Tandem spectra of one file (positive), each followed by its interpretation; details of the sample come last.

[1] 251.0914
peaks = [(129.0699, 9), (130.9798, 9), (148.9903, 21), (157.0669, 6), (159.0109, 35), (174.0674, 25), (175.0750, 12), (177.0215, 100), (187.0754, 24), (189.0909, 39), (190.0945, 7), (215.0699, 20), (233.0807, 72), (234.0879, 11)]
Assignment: Mass differences fit H2O to 233.0807, 2 H2O to 215.0699, CH2O2 + H2O to 187.0754. Likely formula C13H14O5 ([M+H]+, ion C13H15O5+). Estimated probability 0.94. Observed at 151 s.
Structure candidates for C13H14O5 [M+H]+, most likely first: Citrinin, CC1=C2C(=COC(C)C2C)C(=O)C(C(=O)O)=C1O: 0.06 | Clearanol H, C=C1OC(=O)c2c(O)cc(OC)c(CO)c2C1C: 0.04 | something else: 0.90

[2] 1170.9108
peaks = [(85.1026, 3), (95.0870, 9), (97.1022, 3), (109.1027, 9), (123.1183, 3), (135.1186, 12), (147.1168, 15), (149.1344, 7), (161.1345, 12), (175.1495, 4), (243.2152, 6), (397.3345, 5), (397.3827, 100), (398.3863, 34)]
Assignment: [2M+NH4]+ of C35H60O6; a weak lead is Daucosterol, CCC(CCC(C)C1CCC2C3CC=C4CC(OC5OC(CO)C(O)C(O)C5O)CCC4(C)C3CCC12C)C(C)C or something close to it. Likely class: Steroids and steroid derivatives. This ion alone may not settle the call. Estimated probability 0.53. Observed at 380 s.

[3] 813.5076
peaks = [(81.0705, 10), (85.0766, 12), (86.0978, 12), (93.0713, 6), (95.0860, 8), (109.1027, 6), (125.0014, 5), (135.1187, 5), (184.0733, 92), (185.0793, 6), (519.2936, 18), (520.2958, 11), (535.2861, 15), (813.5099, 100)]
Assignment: Fragments with one fitting formula: 95.0860 C7H11+, 85.0766 C4H9N2+, 81.0705 C6H9+. Observed at 350 s.

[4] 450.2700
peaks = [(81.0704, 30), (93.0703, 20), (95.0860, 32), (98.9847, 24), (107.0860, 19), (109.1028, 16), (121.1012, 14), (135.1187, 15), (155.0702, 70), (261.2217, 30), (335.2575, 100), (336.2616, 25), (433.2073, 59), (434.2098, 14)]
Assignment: Fragments with one fitting formula: 121.1012 C9H13+, 107.0860 C8H11+, 95.0860 C7H11+, 93.0703 C7H9+, 81.0704 C6H9+. Observed at 307 s.

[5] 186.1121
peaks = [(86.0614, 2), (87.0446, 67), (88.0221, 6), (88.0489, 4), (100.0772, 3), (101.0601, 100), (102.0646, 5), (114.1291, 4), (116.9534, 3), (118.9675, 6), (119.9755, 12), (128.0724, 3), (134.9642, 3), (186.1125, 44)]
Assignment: Best ion formula, uncertain: C9H16NO3+. The call may need more than this one scan. Estimated probability 0.55. Observed at 344 s.

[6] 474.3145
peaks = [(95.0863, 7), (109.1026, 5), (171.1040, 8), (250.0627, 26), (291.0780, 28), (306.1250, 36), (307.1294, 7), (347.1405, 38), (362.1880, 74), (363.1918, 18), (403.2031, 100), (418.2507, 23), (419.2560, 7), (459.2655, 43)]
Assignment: Best ion formula, uncertain: C28H45NO3P+. A better scan would help confirm this. Some main peaks are unassigned, so the spectrum may be mixed. Observed at 349 s.

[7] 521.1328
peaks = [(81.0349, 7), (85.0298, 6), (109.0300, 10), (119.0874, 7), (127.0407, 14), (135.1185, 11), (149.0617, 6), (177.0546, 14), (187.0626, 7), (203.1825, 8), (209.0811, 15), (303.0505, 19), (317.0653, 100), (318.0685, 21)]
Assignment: Fragment formulas: 209.0811 C11H13O4+, 177.0546 C10H9O3+, 135.1185 C7H16FO+, 127.0407 C3H8FO4+. Best ion formula, uncertain: C23H26FN4O5S2+. Estimated probability 0.57. Observed at 186 s.

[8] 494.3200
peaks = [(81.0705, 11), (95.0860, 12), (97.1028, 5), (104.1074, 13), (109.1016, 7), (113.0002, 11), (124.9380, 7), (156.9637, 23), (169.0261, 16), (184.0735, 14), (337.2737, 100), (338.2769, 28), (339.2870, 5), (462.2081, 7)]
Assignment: Fragments with one fitting formula: 109.1016 C8H13+, 104.1074 C5H14NO+, 95.0860 C7H11+, 81.0705 C6H9+. Observed at 320 s.

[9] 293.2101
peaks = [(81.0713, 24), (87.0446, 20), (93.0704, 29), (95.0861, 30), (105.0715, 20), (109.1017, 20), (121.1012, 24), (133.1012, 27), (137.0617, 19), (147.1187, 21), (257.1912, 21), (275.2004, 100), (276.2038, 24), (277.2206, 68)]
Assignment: Mass differences fit H2O to 275.2004. Fragments with one fitting formula: 133.1012 C10H13+, 121.1012 C9H13+, 109.1017 C8H13+, 95.0861 C7H11+, 93.0704 C7H9+, 87.0446 C4H7O2+. Observed at 306 s.

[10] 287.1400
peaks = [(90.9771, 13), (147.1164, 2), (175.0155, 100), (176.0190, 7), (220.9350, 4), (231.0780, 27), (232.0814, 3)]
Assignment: Mass differences fit C4H8 to 231.0780. Main product ions: 231.0780 C10H16O4P+, 175.0155 C6H8O4P+. Best ion formula, uncertain: C14H24O4P+. Estimated probability 0.64. Observed at 236 s.
Structure candidates for C14H23O4P [M+H]+, most likely first: dibutyl phenyl phosphate, CCCCOP(=O)(OCCCC)Oc1ccccc1: 0.38 | something else: 0.62

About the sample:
Organism: Zea mays
Acquired on: Q-Exactive
Health: healthy
Method: Q-Exactive LC-MS/MS
Project: 3D-Maize I
